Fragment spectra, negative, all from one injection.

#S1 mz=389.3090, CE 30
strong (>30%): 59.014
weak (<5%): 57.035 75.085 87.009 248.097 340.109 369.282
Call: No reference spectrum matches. Ranked ion formulas (unconfirmed): C22H45O3S- (76% of fragment height). The first would be C22H46O3S as [M-H]-. Retention time: 1074 s.

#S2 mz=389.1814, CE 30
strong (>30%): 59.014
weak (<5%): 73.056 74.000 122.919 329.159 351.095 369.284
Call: Ion formula probably C18H29O9-. The spectrum may be mixed. Retention time: 1073 s.
Peak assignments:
m/z 59.014 C2H3O2-

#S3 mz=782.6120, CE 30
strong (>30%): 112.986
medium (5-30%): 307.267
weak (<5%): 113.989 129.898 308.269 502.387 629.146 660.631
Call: Likely the lipid Cer 41:0;O4 (C41H83NO5, [M+CF3COO]-). This ion alone may not settle the call. Retention time: 1073 s.
Peak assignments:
m/z 112.986 C2F3O2-

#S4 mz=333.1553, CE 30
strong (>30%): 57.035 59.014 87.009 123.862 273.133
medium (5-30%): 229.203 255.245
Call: Ion formula probably C15H25O8-. Retention time: 1073 s.
Peak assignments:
m/z 57.035 C3H5O-
m/z 59.014 C2H3O2-
m/z 87.009 C3H3O3-

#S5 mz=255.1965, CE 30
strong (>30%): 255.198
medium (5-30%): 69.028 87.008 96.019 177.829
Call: Ion formula probably C15H27O3-. The spectrum may be mixed. Retention time: 1073 s.

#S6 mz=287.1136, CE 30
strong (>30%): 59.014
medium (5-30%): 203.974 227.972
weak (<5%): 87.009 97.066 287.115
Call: Ion formula probably C13H19O7-. The spectrum may be mixed. Retention time: 1074 s.
Peak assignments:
m/z 59.014 C2H3O2-
m/z 287.115 C13H19O7- (precursor)

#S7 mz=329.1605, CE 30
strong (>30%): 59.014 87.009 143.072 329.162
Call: Ion formula probably C16H25O7-. A better scan would help confirm this. The spectrum may be mixed. Retention time: 1073 s.
Peak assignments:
m/z 59.014 C2H3O2-
m/z 87.009 C3H3O3-
m/z 143.072 C7H11O3-
m/z 329.162 C16H25O7- (precursor)

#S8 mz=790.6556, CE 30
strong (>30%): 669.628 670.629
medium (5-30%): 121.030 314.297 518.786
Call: Ion formula probably C48H88NO7-. A better scan would help confirm this. Retention time: 1074 s.
Peak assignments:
m/z 121.030 C7H5O2-
m/z 314.297 C23H38-•
m/z 670.629 C45H82O3-•

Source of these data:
Source: Caenorhabditis elegans
MS platform: Thermo Orbitrap ID-X Tribrid
Preparation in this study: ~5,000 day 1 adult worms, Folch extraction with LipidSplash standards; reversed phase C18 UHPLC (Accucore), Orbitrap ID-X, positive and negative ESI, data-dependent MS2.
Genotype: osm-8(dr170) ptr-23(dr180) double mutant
Method: negative mode lipidomics, C18
Medium: NGM plates with OP50, 51 mM NaCl
Material: whole worms (day 1 adults)
Time: day 1 adult
Dataset: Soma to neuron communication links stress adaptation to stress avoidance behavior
